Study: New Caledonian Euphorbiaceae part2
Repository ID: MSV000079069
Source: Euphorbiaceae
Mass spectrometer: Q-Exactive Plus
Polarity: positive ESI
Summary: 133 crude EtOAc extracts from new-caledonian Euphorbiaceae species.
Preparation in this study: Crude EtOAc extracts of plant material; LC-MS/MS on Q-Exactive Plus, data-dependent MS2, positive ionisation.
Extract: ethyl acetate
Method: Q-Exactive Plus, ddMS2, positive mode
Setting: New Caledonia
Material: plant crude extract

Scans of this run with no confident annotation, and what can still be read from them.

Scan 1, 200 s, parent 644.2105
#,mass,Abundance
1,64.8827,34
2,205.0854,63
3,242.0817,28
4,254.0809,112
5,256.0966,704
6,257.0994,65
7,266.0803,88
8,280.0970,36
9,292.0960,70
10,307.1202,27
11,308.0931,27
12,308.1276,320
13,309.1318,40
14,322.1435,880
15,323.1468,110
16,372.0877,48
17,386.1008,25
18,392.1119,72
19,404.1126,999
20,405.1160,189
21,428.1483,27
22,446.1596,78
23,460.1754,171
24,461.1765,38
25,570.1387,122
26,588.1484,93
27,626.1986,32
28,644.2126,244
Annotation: No annotation.

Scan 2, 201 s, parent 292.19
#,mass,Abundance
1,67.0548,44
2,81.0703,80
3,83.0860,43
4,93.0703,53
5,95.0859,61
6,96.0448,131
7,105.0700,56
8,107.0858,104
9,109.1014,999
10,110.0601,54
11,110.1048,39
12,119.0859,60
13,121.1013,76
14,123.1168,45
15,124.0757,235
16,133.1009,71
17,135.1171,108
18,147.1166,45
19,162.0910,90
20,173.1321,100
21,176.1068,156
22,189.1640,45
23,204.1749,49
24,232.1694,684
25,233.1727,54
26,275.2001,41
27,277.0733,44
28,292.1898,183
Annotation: Low-mass fragments fit 173.1321 C13H17+, 135.1171 C10H15+, 133.1009 C10H13+, 124.0757 C7H10NO+, 121.1013 C9H13+, 119.0859 C9H11+, 110.0601 C6H8NO+, 109.1014 C8H13+, 107.0858 C8H11+, 105.0700 C8H9+, 96.0448 C5H6NO+, 95.0859 C7H11+, 93.0703 C7H9+, 81.0703 C6H9+.

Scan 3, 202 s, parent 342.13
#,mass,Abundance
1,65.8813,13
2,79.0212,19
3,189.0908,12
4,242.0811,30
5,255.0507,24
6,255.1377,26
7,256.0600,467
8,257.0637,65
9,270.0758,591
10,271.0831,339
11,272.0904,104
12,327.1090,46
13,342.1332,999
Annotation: No confident match or formula.
